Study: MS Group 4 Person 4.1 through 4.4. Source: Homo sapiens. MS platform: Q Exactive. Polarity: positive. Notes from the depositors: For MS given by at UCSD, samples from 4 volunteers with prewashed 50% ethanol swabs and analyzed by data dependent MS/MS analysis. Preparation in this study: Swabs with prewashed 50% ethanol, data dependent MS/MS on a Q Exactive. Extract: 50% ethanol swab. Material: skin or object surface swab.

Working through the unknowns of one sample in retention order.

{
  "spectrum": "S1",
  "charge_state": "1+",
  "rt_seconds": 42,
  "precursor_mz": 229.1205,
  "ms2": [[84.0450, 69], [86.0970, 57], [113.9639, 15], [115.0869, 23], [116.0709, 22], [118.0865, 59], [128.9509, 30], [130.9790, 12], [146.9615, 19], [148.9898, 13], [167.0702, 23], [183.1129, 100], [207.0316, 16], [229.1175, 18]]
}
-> Low-mass fragments fit 118.0865 C5H12NO2+, 116.0709 C5H10NO2+, 115.0869 C5H11N2O+, 86.0970 C5H12N+, 84.0450 C4H6NO+. Commonly read as 86.0970 (leucine or isoleucine immonium), 84.0450 (glutamate or glutamine fragment), though other structures fit. No confident formula. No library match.

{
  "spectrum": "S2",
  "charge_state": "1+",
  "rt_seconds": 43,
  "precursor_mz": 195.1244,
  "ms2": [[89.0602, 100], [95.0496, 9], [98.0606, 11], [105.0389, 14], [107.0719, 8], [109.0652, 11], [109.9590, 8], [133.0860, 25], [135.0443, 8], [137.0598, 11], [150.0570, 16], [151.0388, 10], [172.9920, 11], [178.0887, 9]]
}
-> Low-mass fragments fit 133.0860 C6H13O3+, 98.0606 C5H8NO+, 89.0602 C4H9O2+. Commonly read as 133.0860 (polyethylene glycol unit), 89.0602 (polyethylene glycol unit), though other structures fit. No confident formula. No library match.

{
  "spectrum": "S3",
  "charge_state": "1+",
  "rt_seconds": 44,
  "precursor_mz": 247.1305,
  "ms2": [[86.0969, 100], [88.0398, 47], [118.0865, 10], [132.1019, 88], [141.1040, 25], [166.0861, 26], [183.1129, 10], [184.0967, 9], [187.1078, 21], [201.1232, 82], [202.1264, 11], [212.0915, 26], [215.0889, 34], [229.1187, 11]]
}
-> Ion C10H19N2O5+, likely [M+H]+ of C10H18N2O5; structure open. (p = 1.00).
Peaks:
229.1187 C10H17N2O4+
212.0915 C10H14NO4+
201.1232 C9H17N2O3+
187.1078 C8H15N2O3+
184.0967 C9H14NO3+
183.1129 C9H15N2O2+
166.0861 C9H12NO2+
132.1019 C6H14NO2+
118.0865 C5H12NO2+
88.0398 C3H6NO2+
86.0969 C5H12N+
Possible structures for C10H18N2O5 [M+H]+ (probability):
aspartylleucine, CC(C)CC(NC(=O)C(N)CC(=O)O)C(=O)O (30%)
Asp-Ile, CCC(C)C(NC(=O)C(N)CC(=O)O)C(=O)O (23%)
other (47%)

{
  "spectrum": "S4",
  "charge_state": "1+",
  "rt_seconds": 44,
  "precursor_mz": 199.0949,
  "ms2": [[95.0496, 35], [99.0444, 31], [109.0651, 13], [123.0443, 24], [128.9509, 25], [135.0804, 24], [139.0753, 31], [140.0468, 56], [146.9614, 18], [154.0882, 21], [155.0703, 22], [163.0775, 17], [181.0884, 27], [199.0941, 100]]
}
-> Tentative composition C8H16NaO4+. Another ion of the same compound would help confirm this.

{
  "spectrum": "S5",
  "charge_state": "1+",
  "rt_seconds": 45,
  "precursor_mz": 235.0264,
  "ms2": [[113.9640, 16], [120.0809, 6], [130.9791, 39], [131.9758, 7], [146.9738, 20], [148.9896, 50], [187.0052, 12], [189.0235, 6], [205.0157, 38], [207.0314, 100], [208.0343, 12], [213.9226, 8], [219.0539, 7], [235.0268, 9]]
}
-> Reads as iron adduct ion (FeC7H15O5+). (p = 0.87)

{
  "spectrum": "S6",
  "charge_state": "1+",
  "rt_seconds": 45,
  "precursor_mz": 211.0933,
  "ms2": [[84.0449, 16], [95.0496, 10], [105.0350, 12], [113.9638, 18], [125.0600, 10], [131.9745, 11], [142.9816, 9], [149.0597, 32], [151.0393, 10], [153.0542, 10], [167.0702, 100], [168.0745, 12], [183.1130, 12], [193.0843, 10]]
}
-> No confident formula. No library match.

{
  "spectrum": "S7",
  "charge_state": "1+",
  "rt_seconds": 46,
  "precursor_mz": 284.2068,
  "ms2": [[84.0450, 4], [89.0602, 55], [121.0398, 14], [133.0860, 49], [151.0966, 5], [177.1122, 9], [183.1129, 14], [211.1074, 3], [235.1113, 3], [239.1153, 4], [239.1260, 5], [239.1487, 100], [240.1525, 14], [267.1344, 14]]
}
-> Ion C12H30NO6+, likely [M+NH4]+ of C12H26O6; structure open. Class: Organooxygen compounds. This scan alone may not settle the call. (p = 0.86).
Peaks:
239.1487 C10H23O6+
151.0966 C6H15O4+
133.0860 C6H13O3+
89.0602 C4H9O2+
Possible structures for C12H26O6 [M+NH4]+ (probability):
3,6,9,12,15-Pentaoxaheptadecan-1-ol, CCOCCOCCOCCOCCOCCO (49%)
other (51%)

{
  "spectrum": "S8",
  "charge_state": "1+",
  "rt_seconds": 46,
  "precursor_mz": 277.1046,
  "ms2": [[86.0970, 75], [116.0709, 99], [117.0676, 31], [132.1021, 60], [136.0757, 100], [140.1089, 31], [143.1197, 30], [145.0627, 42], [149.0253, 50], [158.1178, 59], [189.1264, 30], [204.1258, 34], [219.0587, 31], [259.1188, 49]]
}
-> Precursor loses C5H8O4 to 145.0627. Low-mass fragments fit 158.1178 C8H16NO2+, 132.1021 C6H14NO2+, 116.0709 C5H10NO2+, 86.0970 C5H12N+. Commonly read as 86.0970 (leucine or isoleucine immonium), though other structures fit. No confident formula. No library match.

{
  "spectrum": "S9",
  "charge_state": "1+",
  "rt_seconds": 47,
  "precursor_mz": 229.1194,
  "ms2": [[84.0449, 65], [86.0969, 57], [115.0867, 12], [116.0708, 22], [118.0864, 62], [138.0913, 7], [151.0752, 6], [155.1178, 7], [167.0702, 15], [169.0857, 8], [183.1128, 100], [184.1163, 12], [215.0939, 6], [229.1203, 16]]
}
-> Tentative composition C10H17N2O4+. This scan alone may not settle the call. (p = 0.53).
Peaks:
229.1203 C10H17N2O4+ (precursor)
183.1128 C9H15N2O2+
169.0857 C9H13O3+
167.0702 C9H11O3+
155.1178 C8H15N2O+
151.0752 C9H11O2+
138.0913 C8H12NO+
118.0864 C5H12NO2+
116.0708 C5H10NO2+
115.0867 C5H11N2O+
86.0969 C5H12N+
84.0449 C4H6NO+

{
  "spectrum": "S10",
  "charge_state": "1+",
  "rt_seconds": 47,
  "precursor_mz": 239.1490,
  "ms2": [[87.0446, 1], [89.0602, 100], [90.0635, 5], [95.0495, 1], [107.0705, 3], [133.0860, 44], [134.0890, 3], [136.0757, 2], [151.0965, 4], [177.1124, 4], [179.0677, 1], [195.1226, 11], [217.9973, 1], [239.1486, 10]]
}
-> [M+H]+ of C10H22O6, probably pentaethylene glycol, OCCOCCOCCOCCOCCO. Class: Organooxygen compounds. (p = 0.90).
Peaks:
239.1486 C10H23O6+ (precursor)
195.1226 C8H19O5+
177.1124 C8H17O4+ from *CCOCCOCCOCCO
133.0860 C6H13O3+ from *CCOCCOCCO
89.0602 C4H9O2+ from *CCOCCO
Possible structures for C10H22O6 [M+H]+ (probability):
pentaethylene glycol, OCCOCCOCCOCCOCCO (90%)
other (10%)

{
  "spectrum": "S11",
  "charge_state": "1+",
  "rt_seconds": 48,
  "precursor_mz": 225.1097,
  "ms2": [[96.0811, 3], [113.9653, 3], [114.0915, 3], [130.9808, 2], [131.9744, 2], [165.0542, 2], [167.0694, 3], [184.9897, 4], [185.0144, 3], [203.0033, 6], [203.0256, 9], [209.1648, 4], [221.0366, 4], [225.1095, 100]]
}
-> Tentative composition C10H18NaO4+.

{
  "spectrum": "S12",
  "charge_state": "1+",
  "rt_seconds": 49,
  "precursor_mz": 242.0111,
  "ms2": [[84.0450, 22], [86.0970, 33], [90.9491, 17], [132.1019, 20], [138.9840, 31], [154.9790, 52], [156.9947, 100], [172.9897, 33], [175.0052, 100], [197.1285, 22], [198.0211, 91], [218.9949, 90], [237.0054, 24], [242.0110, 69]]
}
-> Reads as iron adduct ion (FeC8H12NO4+). (p = 0.91)

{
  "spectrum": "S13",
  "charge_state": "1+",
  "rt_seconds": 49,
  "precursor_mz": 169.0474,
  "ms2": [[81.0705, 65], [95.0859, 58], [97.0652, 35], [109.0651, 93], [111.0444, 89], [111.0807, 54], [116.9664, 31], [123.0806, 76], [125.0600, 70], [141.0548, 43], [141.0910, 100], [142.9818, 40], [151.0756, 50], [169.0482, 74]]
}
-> Low-mass fragments fit 97.0652 C6H9O+. No confident formula. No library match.

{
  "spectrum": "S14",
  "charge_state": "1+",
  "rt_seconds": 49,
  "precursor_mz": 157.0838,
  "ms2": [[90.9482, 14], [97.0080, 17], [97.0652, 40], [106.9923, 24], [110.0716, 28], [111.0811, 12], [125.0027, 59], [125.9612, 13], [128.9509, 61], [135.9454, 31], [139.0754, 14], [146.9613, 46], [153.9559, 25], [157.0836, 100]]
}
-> Tentative composition C6H14NaO3+. This spectrum alone may not be enough to confirm it. Some main peaks are unassigned, so the spectrum may be mixed.

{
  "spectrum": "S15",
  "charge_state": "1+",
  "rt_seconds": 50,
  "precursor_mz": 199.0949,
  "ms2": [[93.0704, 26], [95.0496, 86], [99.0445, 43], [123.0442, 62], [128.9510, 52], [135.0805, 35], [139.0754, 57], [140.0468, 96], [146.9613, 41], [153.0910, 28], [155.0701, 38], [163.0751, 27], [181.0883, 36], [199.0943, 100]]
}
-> Tentative composition C8H16NaO4+. Another ion of the same compound would help confirm this.
